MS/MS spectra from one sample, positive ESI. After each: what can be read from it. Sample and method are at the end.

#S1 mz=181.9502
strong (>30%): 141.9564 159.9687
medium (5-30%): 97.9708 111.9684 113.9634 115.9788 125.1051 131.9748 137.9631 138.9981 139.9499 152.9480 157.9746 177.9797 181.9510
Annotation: Reads as inorganic or metal-containing ion. Estimated probability 0.80. It comes off at 71 s.

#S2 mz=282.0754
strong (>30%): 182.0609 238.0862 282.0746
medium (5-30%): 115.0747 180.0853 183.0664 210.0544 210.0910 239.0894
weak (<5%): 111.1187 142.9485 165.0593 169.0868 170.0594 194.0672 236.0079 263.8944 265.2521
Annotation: Ion C16H12NO4+, likely [M+H]+ of C16H11NO4; structure open. This scan alone may not settle the call. Estimated probability 0.74. It comes off at 99 s.
Peak assignments: 170.0594 C11H8NO+; 210.0544 C13H8NO2+ loss of C3H4O2; 210.0910 C14H12NO+ loss of C2O3; 238.0862 C15H12NO2+ loss of CO2; 282.0746 C16H12NO4+ (precursor)

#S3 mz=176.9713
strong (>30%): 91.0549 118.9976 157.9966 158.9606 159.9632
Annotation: Ion formula probably CH7O6P2+. Some main peaks are unassigned, so the spectrum may be mixed. It comes off at 102 s.

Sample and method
Study organism: Homo sapiens
Mass spectrometer: maXis
Study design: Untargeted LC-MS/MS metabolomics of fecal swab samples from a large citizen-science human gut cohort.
Dataset: AmericanGut3K dataset
Tags: Fecal
Repository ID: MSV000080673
